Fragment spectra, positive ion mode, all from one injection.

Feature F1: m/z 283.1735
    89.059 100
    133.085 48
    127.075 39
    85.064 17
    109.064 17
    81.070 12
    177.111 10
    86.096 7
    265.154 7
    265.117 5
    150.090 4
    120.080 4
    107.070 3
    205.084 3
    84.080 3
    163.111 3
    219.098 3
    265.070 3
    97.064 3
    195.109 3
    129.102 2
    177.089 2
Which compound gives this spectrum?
Tentatively Hexaethylene glycol, OCCOCCOCCOCCOCCOCCO (C12H26O7, [M+H]+). Confidence 0.61. Eluted at 2.8 min.
Ranked candidates for C12H26O7 [M+H]+: Hexaethylene glycol, OCCOCCOCCOCCOCCOCCO 0.61; something else 0.39

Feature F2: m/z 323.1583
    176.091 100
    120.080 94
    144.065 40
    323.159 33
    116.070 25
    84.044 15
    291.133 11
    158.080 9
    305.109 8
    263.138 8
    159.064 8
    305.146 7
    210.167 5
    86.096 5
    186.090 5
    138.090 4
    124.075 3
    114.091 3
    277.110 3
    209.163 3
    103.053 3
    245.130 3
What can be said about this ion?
Precursor loses CH4O to 291.133, C8H13NO5 to 120.080. Likely COC(=O)CCC(NC(=O)C(N)Cc1ccccc1)C(=O)OC or a close isomer (C16H22N2O5, [M+H]+). Confidence 0.72. Eluted at 3.5 min.
Ranked candidates for C16H22N2O5 [M+H]+: COC(=O)CCC(NC(=O)C(N)Cc1ccccc1)C(=O)OC 0.72; something else 0.28

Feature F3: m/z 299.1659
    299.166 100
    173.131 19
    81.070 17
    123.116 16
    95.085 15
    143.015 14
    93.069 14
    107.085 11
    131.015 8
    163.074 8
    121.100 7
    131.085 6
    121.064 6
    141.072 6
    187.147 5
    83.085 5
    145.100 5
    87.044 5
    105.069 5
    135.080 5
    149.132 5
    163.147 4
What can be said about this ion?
Ion formula probably C16H27O3S+. This scan alone may not settle the call. Confidence 0.74. Eluted at 3.5 min.

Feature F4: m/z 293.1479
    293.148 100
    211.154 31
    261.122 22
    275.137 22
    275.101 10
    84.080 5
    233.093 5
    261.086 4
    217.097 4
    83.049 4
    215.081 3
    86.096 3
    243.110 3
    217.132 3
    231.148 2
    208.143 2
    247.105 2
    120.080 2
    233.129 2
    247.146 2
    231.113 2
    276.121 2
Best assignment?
Precursor loses H2O to 275.137, CH4O to 261.122. By mass alone: 120.080 C8H10N+, 86.096 C5H12N+, 84.080 C5H10N+, 83.049 C5H7O+. Possible markers: 84.080 (lysine or pipecolate immonium). Eluted at 3.0 min.

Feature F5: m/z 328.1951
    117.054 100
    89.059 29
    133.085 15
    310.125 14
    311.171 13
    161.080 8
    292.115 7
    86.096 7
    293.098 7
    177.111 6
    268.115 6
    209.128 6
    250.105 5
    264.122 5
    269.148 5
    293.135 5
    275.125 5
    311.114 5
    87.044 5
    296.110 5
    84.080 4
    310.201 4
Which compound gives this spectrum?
[M+NH4]+ of C13H26O8; a weak lead is COC(=O)COCCOCCOCCOCCOCCO or something close to it. Confidence 0.52. Eluted at 3.6 min.
Ranked candidates for C13H26O8 [M+NH4]+: COC(=O)COCCOCCOCCOCCOCCO 0.24; something else 0.76

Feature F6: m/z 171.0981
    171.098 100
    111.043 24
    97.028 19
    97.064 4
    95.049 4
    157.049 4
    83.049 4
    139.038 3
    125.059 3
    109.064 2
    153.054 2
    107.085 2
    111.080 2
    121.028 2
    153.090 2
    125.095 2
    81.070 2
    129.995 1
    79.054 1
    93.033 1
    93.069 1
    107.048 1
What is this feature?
By mass alone: 125.059 C7H9O2+, 111.043 C6H7O2+, 97.064 C6H9O+, 97.028 C5H5O2+, 95.049 C6H7O+. Eluted at 2.9 min.

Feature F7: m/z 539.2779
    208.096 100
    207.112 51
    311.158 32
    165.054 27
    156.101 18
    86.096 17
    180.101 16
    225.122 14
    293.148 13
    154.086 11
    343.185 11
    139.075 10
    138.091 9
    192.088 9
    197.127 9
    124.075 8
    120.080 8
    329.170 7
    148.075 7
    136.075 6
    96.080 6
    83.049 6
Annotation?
By mass alone: 156.101 C8H14NO2+, 154.086 C8H12NO2+, 139.075 C8H11O2+, 138.091 C8H12NO+, 86.096 C5H12N+. Possible markers: 86.096 (leucine or isoleucine immonium). Eluted at 4.0 min.

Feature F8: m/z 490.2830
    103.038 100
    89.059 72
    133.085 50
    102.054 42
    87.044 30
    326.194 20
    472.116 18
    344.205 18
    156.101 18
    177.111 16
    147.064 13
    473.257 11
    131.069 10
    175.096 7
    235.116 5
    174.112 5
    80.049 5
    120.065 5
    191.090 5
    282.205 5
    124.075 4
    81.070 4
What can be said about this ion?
Precursor loses NH3 to 473.257. Main product ions: 326.194 C17H28NO5+, 133.085 C6H13O3+, 103.038 C4H7O3+, 102.054 C4H8NO2+, 89.059 C4H9O2+, 87.044 C4H7O2+. Ion formula probably C20H44NO12+. Confidence 0.53. Eluted at 4.0 min.

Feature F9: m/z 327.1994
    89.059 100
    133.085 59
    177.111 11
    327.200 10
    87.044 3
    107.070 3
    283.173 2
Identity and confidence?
Assigned ions: 177.111 C8H17O4+, 133.085 C6H13O3+, 89.059 C4H9O2+. [M+H]+ of C14H30O8; a weak lead is heptaethylene glycol, OCCOCCOCCOCCOCCOCCOCCO or something close to it. Confidence 0.69. Eluted at 3.1 min.
Ranked candidates for C14H30O8 [M+H]+: heptaethylene glycol, OCCOCCOCCOCCOCCOCCOCCO 0.14; something else 0.86

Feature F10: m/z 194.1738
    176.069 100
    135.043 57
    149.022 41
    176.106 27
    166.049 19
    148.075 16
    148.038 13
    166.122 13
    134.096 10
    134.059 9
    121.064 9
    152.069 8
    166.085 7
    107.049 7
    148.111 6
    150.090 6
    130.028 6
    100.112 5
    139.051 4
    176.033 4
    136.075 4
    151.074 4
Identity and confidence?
No annotation. Eluted at 2.9 min.

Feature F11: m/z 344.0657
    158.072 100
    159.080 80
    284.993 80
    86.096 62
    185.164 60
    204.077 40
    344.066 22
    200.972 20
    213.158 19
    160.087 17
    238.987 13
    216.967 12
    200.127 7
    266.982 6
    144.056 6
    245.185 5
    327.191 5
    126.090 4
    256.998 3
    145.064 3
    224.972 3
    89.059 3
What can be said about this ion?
Reads as calcium adduct ion (CaC9H22NO8S+). Confidence 0.66. Eluted at 3.5 min.

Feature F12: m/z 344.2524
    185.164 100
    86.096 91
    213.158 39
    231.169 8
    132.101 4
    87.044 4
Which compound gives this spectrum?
[M+H]+ of C17H33N3O4; a weak lead is Val-Leu-Ile, CCC(C)C(NC(=O)C(CC(C)C)NC(=O)C(N)C(C)C)C(=O)O or something close to it. Confidence 0.51. Eluted at 3.9 min.

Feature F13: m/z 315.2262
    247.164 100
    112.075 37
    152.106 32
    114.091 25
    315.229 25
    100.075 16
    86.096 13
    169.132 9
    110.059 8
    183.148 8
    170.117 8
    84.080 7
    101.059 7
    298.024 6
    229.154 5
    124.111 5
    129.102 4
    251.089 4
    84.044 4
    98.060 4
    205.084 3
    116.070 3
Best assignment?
Precursor loses C5H8 to 247.164. Ion formula probably C16H31N2O4+. This spectrum alone may not be enough to confirm it. Confidence 0.53. Eluted at 3.0 min.

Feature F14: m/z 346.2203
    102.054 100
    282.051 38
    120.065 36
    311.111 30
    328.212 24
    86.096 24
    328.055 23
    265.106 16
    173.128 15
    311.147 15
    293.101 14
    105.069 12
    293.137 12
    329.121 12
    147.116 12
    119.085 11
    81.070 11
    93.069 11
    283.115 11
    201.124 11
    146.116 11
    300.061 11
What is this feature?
By mass alone: 173.128 C8H17N2O2+, 120.065 C4H10NO3+, 105.069 C8H9+, 102.054 C4H8NO2+, 86.096 C5H12N+. Possible markers: 86.096 (leucine or isoleucine immonium). Eluted at 3.9 min.

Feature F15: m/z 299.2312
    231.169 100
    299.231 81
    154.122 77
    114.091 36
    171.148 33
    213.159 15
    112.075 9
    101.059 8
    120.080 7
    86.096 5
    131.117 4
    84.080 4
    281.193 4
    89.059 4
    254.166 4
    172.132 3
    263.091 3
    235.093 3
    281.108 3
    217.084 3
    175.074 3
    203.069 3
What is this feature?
Precursor loses C5H8 to 231.169. Peaks explained: 231.169 C11H23N2O3+, 154.122 C9H16NO+. Ion C16H31N2O3+, likely [M+H]+ of C16H30N2O3; structure open. Confidence 0.72. Eluted at 2.8 min.

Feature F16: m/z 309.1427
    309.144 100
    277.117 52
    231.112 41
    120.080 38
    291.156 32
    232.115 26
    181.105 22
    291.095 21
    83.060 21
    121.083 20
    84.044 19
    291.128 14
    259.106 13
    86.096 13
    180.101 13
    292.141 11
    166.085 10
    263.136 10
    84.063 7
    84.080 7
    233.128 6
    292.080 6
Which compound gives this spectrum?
Precursor loses CH4O to 277.117, CH2O2 to 263.136, C5H7NO3 to 180.101. Main product ions: 277.117 C14H17N2O4+, 231.112 C13H15N2O2+, 120.080 C8H10N+, 83.060 C4H7N2+. Ion C15H21N2O5+, likely [M+H]+ of C15H20N2O5; structure open. Confidence 0.82. Eluted at 3.0 min.

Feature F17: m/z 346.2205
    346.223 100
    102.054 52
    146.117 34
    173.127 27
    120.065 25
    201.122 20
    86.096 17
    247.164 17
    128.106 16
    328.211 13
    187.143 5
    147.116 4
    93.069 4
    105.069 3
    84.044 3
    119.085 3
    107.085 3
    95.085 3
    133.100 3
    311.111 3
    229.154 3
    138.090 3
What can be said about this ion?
Precursor loses H2O to 328.211. By mass alone: 173.127 C8H17N2O2+, 146.117 C7H16NO2+, 120.065 C4H10NO3+, 102.054 C4H8NO2+, 86.096 C5H12N+. Possible markers: 86.096 (leucine or isoleucine immonium). Eluted at 3.8 min.

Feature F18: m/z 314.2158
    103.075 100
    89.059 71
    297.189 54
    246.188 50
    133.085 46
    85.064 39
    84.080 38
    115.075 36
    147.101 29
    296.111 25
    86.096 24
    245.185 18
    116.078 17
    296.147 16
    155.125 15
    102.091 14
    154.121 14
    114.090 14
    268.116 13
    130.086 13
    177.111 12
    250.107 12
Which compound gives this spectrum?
Precursor loses NH3 to 297.189. By mass alone: 115.075 C6H11O2+, 103.075 C5H11O2+, 89.059 C4H9O2+, 85.064 C5H9O+, 84.080 C5H10N+. Possible markers: 89.059 (polyethylene glycol unit), 84.080 (lysine or pipecolate immonium). Eluted at 3.5 min.

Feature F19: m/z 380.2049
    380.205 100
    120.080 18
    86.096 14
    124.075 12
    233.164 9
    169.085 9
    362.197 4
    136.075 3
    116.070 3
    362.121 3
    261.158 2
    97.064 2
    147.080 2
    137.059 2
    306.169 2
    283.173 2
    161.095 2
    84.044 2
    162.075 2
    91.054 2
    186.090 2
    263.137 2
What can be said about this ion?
Main product ions: 124.075 C7H10NO+, 120.080 C8H10N+, 86.096 C5H12N+. Ion C20H30NO6+, likely [M+H]+ of C20H29NO6; structure open. Confidence 0.79. Eluted at 2.9 min.

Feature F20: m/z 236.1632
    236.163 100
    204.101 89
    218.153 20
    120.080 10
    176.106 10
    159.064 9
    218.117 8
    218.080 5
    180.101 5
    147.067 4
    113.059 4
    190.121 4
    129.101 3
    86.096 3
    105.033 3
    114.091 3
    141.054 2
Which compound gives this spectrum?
Precursor loses H2O to 218.153. Ion formula probably C14H22NO2+. Eluted at 3.2 min.

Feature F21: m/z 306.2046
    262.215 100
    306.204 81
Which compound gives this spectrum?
Precursor loses CO2 to 262.215. Ion formula probably C18H28NO3+. This scan alone may not settle the call. Confidence 0.80. Eluted at 3.0 min.

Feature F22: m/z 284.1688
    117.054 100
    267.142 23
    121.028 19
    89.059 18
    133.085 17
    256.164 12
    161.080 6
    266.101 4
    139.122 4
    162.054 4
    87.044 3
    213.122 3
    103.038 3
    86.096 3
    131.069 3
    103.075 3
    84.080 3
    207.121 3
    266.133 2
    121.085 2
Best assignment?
Precursor loses NH3 to 267.142. Tentatively COC(=O)COCCOCCOCCOCCO (C11H22O7, [M+NH4]+). Confidence 0.66. Eluted at 3.2 min.
Ranked candidates for C11H22O7 [M+NH4]+: COC(=O)COCCOCCOCCOCCO 0.66; something else 0.34

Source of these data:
Source given for the study: environmental samples
MS platform: Q Exactive
Preparation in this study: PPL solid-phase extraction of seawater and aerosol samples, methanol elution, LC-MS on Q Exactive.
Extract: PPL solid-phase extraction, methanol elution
Time: bloom 3
Material: seawater dissolved organic matter
Data set: IIN - MART2018 Sea Spray Aerosol
